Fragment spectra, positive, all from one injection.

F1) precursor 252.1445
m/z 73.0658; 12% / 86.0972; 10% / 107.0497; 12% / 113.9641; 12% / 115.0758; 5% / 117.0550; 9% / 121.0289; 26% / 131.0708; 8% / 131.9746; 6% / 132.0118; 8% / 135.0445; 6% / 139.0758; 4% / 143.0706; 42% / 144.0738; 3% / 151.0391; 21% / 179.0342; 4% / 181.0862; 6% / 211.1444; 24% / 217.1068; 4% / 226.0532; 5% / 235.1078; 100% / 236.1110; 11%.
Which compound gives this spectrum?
Tentative composition C10H22NO6+. This spectrum alone may not be enough to confirm it. Much of the strong signal is not assigned to this ion. Retention time: 3.5 min.

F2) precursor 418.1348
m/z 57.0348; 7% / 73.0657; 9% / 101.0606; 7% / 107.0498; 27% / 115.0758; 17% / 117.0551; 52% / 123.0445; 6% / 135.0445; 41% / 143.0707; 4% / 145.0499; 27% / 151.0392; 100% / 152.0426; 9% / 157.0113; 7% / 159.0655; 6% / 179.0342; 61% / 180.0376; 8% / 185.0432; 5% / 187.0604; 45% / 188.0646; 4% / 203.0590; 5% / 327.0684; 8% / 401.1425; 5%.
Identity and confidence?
Small ions: 117.0551 C5H9O3+, 101.0606 C5H9O2+, 73.0657 C4H9O+, 57.0348 C3H5O+. Candidate ion formulas, none certain: C21H21N3NaO5+, score 0.09. Retention time: 3.5 min.

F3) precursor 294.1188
m/z 73.0658; 15% = C4H9O+ / 79.0221; 2% / 81.0708; 2% / 97.0656; 2% / 101.0605; 4% = C5H9O2+ / 113.9642; 10% / 115.0758; 13% = C6H11O2+ / 117.0551; 9% = C5H9O3+ / 120.0815; 4% = C8H10N+ / 121.0288; 12% = C7H5O2+ / 131.9749; 5% / 143.0707; 100% / 144.0738; 7% / 171.0652; 2% / 172.0970; 6% = C8H14NO3+ / 173.0812; 4% / 189.0761; 5% = C8H13O5+ / 195.0655; 3% / 220.0607; 14% / 221.0638; 3% / 259.0819; 3% / 259.1177; 3%.
Annotation?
Tentative composition C11H20NO8+. This spectrum alone may not be enough to confirm it. Retention time: 3.5 min.

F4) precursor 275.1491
m/z 57.0346; 5% = C3H5O+ / 73.0658; 100% = C4H9O+ / 74.0690; 7% / 85.0292; 43% = C4H5O2+ / 87.0448; 5% = C4H7O2+ / 101.0240; 26% = C4H5O3+ / 101.0604; 29% = C5H9O2+ / 103.0396; 8% = C4H7O3+ / 111.0445; 10% = C6H7O2+ / 113.0601; 18% = C6H9O2+ / 117.0550; 23% = C5H9O3+ / 120.0812; 9% / 129.0550; 6% = C6H9O3+ / 131.0343; 26% = C5H7O4+ / 131.0707; 6% = C6H11O3+ / 136.0760; 5% / 143.0706; 8% / 155.0704; 7% = C8H11O3+ / 166.0863; 9% / 185.0810; 9% = C9H13O4+ loss of C4H10O2 / 201.0760; 7% = C9H13O5+ loss of C4H10O / 203.0918; 18% = C9H15O5+ loss of C4H8O.
Identity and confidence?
Tentative composition C13H23O6+. Retention time: 3.5 min.

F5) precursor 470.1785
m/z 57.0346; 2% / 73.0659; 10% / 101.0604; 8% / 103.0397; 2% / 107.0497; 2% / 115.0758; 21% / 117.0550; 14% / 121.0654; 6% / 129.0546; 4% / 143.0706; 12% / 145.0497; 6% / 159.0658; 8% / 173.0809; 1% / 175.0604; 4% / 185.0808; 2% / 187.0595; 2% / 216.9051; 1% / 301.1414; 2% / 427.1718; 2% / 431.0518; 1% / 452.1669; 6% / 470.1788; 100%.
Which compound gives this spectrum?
Candidate ion formulas, none certain: C18H33NO11P+, score 0.57; C23H29NNaO8+, score 0.36. Assuming C18H33NO11P+: fragment formulas: 452.1669 C18H31NO10P+, 427.1718 C17H32O10P+, 301.1414 C11H26O7P+, 185.0808 C9H13O4+, 175.0604 C7H11O5+, 173.0809 C8H13O4+, 159.0658 C7H11O4+, 145.0497 C6H9O4+, 129.0546 C6H9O3+, 121.0654 C8H9O+, 117.0550 C5H9O3+, 115.0758 C6H11O2+, 107.0497 C7H7O+, 103.0397 C4H7O3+, 101.0604 C5H9O2+, 73.0659 C4H9O+, 57.0346 C3H5O+. Retention time: 3.5 min.

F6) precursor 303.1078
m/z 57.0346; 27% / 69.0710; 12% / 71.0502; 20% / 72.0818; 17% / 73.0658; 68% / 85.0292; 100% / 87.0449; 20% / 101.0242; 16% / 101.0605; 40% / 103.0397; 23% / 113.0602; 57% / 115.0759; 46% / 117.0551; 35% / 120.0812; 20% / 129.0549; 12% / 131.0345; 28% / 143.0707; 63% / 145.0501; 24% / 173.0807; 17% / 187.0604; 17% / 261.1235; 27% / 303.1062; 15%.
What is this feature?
Small ions: 120.0812 C8H10N+, 117.0551 C5H9O3+, 103.0397 C4H7O3+, 101.0605 C5H9O2+, 101.0242 C4H5O3+, 87.0449 C4H7O2+, 85.0292 C4H5O2+, 73.0658 C4H9O+, 72.0818 C4H10N+, 71.0502 C4H7O+, 69.0710 C5H9+, 57.0346 C3H5O+. Possible markers: 120.0812 (phenylalanine immonium). Retention time: 3.5 min.

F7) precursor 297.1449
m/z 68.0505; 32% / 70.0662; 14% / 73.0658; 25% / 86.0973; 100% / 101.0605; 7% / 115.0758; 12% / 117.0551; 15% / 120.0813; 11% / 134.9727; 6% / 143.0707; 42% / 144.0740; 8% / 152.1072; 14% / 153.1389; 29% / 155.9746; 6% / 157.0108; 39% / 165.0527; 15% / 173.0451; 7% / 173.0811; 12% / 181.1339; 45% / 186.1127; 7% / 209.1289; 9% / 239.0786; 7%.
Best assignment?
Small ions: 153.1389 C9H17N2+, 120.0813 C8H10N+, 117.0551 C5H9O3+, 101.0605 C5H9O2+, 86.0973 C5H12N+, 73.0658 C4H9O+, 70.0662 C4H8N+, 68.0505 C4H6N+. Possible markers: 86.0973 (leucine or isoleucine immonium). Candidate ion formulas, none certain: C14H21N2O5+, score 0.35. Retention time: 3.5 min.

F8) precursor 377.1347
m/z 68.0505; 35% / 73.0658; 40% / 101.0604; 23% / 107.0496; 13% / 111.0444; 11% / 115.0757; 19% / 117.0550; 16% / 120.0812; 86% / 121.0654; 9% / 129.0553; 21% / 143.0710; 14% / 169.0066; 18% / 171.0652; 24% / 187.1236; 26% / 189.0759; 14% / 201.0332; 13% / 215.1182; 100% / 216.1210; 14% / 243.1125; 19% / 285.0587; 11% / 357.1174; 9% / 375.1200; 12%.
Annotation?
Small ions: 120.0812 C8H10N+, 117.0550 C5H9O3+, 101.0604 C5H9O2+, 73.0658 C4H9O+, 68.0505 C4H6N+. Possible markers: 120.0812 (phenylalanine immonium). Candidate ion formulas, none certain: C18H21N2O7+, score 0.50. Retention time: 3.5 min.

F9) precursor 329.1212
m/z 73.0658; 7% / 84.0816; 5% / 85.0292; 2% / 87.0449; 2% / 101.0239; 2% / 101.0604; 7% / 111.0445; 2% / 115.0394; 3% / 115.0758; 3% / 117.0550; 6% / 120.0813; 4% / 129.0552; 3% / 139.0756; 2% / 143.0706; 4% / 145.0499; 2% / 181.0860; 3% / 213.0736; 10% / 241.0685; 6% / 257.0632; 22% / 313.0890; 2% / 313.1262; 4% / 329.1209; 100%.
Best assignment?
Small ions: 120.0813 C8H10N+, 117.0550 C5H9O3+, 115.0394 C5H7O3+, 101.0604 C5H9O2+, 101.0239 C4H5O3+, 87.0449 C4H7O2+, 85.0292 C4H5O2+, 84.0816 C5H10N+, 73.0658 C4H9O+. Possible markers: 120.0813 (phenylalanine immonium), 84.0816 (lysine or pipecolate immonium). Retention time: 3.5 min.

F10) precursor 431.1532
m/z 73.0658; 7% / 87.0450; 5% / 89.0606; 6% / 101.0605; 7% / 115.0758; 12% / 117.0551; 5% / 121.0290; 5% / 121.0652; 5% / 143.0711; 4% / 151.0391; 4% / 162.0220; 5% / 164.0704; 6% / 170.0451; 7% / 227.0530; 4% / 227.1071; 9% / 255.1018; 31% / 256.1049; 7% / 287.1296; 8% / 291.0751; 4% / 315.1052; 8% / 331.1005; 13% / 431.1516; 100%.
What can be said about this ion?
Small ions: 117.0551 C5H9O3+, 101.0605 C5H9O2+, 89.0606 C4H9O2+, 87.0450 C4H7O2+, 73.0658 C4H9O+. Possible markers: 89.0606 (polyethylene glycol unit). Retention time: 3.5 min.

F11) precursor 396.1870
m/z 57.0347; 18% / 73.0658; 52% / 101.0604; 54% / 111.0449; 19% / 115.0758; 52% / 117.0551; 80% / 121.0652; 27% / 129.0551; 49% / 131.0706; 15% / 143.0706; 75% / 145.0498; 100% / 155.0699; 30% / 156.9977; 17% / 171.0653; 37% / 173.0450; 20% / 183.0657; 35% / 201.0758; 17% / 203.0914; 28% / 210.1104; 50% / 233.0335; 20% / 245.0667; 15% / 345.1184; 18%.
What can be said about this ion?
Small ions: 117.0551 C5H9O3+, 111.0449 C6H7O2+, 73.0658 C4H9O+, 57.0347 C3H5O+. Retention time: 3.5 min.

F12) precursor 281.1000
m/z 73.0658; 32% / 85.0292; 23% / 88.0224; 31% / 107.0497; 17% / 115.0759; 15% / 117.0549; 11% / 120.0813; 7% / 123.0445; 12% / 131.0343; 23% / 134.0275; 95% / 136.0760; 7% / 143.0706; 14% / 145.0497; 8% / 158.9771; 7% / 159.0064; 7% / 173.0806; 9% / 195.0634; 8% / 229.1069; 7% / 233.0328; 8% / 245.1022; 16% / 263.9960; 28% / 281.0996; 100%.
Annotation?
Small ions: 120.0813 C8H10N+, 117.0549 C5H9O3+, 85.0292 C4H5O2+, 73.0658 C4H9O+. Retention time: 3.5 min.

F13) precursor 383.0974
m/z 57.0347; 18% = C3H5O+ / 73.0658; 17% = C4H9O+ / 101.0605; 16% = C5H9O2+ / 107.0498; 9% = C7H7O+ / 115.0758; 35% = C6H11O2+ / 117.0550; 29% = C5H9O3+ / 121.0653; 7% = C8H9O+ / 135.0446; 8% = C8H7O2+ / 143.0706; 34% / 145.0498; 100% = C6H9O4+ / 146.0533; 8% / 159.0654; 8% = C7H11O4+ / 179.0340; 14% = C9H7O4+ / 187.0079; 7% / 187.0604; 14% = C8H11O5+ / 197.0290; 18% = C5H9O8+ / 205.0708; 6% = C8H13O6+ / 212.9880; 8% = C4H5O10+ / 238.9666; 7% / 313.0533; 10% / 331.1389; 12% / 365.1207; 7%.
What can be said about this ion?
Tentative composition C17H19O10+. Retention time: 3.5 min.

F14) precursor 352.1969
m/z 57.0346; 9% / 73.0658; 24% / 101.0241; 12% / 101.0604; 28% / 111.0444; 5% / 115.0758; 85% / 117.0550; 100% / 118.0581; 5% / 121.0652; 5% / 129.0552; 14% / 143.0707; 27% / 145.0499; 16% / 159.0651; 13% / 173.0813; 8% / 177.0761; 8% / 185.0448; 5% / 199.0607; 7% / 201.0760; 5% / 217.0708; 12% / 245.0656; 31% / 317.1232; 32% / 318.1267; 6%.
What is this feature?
Small ions: 117.0550 C5H9O3+, 101.0604 C5H9O2+, 101.0241 C4H5O3+, 73.0658 C4H9O+, 57.0346 C3H5O+. Retention time: 3.5 min.

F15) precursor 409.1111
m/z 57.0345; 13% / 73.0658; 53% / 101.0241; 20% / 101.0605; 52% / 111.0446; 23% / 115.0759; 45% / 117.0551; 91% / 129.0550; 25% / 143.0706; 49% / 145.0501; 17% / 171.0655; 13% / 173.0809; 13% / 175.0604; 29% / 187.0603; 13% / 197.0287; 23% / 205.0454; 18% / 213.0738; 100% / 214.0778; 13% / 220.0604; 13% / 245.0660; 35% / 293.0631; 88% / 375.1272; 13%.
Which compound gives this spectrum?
Small ions: 117.0551 C5H9O3+, 101.0605 C5H9O2+, 101.0241 C4H5O3+, 73.0658 C4H9O+, 57.0345 C3H5O+. Retention time: 3.6 min.

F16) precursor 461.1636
m/z 73.0659; 22% = C4H9O+ / 100.1127; 9% / 101.0604; 16% = C5H9O2+ / 107.0499; 16% = C7H7O+ / 115.0758; 80% = C6H11O2+ / 117.0550; 21% = C5H9O3+ / 121.0651; 14% = C8H9O+ / 143.0711; 19% / 151.0395; 5% = C8H7O3+ / 166.9990; 4% / 185.0433; 6% = C6H10NaO5+ / 202.9851; 21% / 205.0157; 5% / 205.0451; 4% / 227.0521; 14% = C8H12NaO6+ / 241.0534; 4% / 255.0479; 29% = C9H12NaO7+ / 273.0625; 5% = C11H13O8+ / 347.0598; 4% = C11H16NaO11+ / 404.1827; 6% / 459.1477; 14% / 461.1621; 100% = C18H30NaO12+ precursor.
Identity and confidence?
Tentative composition C18H30NaO12+. Another ion of the same compound would help confirm this. Retention time: 3.6 min.

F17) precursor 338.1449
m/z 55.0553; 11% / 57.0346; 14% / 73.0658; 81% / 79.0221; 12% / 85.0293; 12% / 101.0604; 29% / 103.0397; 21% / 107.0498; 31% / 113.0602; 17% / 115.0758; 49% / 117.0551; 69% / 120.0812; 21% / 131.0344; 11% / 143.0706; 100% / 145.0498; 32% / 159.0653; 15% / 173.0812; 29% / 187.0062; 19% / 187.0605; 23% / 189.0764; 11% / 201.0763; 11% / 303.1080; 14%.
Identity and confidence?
Mass differences fit H2O + NH3 to 303.1080. Candidate ion formulas, none certain: C13H24NO9+, score 0.72. Assuming C13H24NO9+: assigned ions: 303.1080 C13H19O8+, 201.0763 C9H13O5+, 189.0764 C8H13O5+, 187.0605 C8H11O5+, 173.0812 C8H13O4+, 159.0653 C7H11O4+, 145.0498 C6H9O4+, 131.0344 C5H7O4+, 117.0551 C5H9O3+, 115.0758 C6H11O2+, 113.0602 C6H9O2+, 107.0498 C7H7O+, 103.0397 C4H7O3+, 101.0604 C5H9O2+, 85.0293 C4H5O2+, 73.0658 C4H9O+, 57.0346 C3H5O+, 55.0553 C4H7+. Retention time: 3.6 min.

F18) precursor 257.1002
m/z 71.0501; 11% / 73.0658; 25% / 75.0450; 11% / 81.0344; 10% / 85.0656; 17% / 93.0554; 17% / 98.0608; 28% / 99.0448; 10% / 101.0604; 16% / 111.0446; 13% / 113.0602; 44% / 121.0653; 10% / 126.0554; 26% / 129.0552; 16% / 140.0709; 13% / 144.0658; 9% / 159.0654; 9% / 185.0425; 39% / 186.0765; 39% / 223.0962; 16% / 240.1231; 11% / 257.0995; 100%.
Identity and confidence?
Small ions: 101.0604 C5H9O2+, 99.0448 C5H7O2+, 98.0608 C5H8NO+, 93.0554 C3H9O3+, 85.0656 C5H9O+, 81.0344 C5H5O+, 75.0450 C3H7O2+, 73.0658 C4H9O+, 71.0501 C4H7O+. Retention time: 3.6 min.

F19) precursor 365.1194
m/z 73.0658; 33% = C4H9O+ / 79.0220; 6% / 101.0605; 21% = C5H9O2+ / 115.0394; 7% = C5H7O3+ / 115.0758; 100% = C6H11O2+ / 116.0790; 8% / 117.0551; 27% = C5H9O3+ / 129.0550; 14% = C6H9O3+ / 134.9791; 8% / 143.0706; 24% / 145.0496; 9% = C6H9O4+ / 149.0122; 8% / 152.9894; 6% / 153.0501; 10% / 201.0765; 6% = C9H13O5+ / 201.1121; 7% = C10H17O4+ / 205.0457; 17% / 223.0560; 20% / 251.0588; 8% / 259.0814; 9% / 331.1384; 17% / 365.1213; 19% = C16H22NaO8+ precursor.
What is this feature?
Likely formula C16H22O8 ([M+Na]+, ion C16H22NaO8+). Retention time: 3.6 min.

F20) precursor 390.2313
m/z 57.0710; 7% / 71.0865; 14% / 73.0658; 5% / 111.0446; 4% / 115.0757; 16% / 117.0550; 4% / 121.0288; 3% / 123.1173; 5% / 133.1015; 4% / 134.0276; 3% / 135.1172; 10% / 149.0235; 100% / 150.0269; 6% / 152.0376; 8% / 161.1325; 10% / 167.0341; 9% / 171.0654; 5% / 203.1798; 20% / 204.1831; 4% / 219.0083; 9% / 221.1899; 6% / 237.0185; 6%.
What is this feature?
Candidate ion formulas, none certain: C19H36NO5S+, score 0.54. Top candidate: [M+H]+ of C19H35NO5S. Assuming C19H36NO5S+: fragments: 221.1899 C15H25O+, 203.1798 C15H23+, 171.0654 C8H11O4+, 167.0341 C8H7O4+, 161.1325 C12H17+, 152.0376 C4H10NO3S+, 149.0235 C8H5O3+, 135.1172 C10H15+, 123.1173 C9H15+, 115.0757 C6H11O2+, 111.0446 C6H7O2+, 73.0658 C4H9O+, 71.0865 C5H11+, 57.0710 C4H9+. Retention time: 3.6 min.

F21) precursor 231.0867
m/z 69.0709; 7% = C5H9+ / 71.0138; 6% = C3H3O2+ / 71.0501; 8% = C4H7O+ / 73.0658; 20% = C4H9O+ / 86.0973; 6% / 87.0449; 15% = C4H7O2+ / 89.0241; 8% = C3H5O3+ / 97.1020; 11% = C7H13+ / 101.0605; 17% = C5H9O2+ / 113.0602; 8% = C6H9O2+ / 115.0394; 100% = C5H7O3+ / 116.0427; 6% / 117.0550; 8% = C5H9O3+ / 143.0706; 7% / 152.0529; 8% / 156.1020; 7% / 171.0209; 80% / 172.0242; 9% / 173.0180; 30% / 188.0477; 31% / 190.0444; 14% / 231.0876; 9% = C10H15O6+ precursor.
Annotation?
Tentative composition C10H15O6+. This spectrum alone may not be enough to confirm it. Retention time: 3.6 min.

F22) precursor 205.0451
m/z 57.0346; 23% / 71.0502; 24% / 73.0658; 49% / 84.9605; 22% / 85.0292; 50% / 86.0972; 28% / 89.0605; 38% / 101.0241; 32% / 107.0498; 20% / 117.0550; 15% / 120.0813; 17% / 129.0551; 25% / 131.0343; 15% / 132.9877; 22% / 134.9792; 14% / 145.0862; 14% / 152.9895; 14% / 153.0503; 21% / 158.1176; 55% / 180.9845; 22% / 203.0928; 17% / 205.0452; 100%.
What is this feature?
Small ions: 101.0241 C4H5O3+. Retention time: 3.6 min.

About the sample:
Species: Fusarium fujikuroi
Instrument: Q Exactive
Treatment: conditioned medium of R. solanacearum ΔrmyA mutant (no ralsolamycin)
Material: culture extract
Medium: high-nitrogen ICI medium (60 mM NH4NO3)
Title: Fusarium
Keywords: Co-Culture 10% ICI 100% ICI
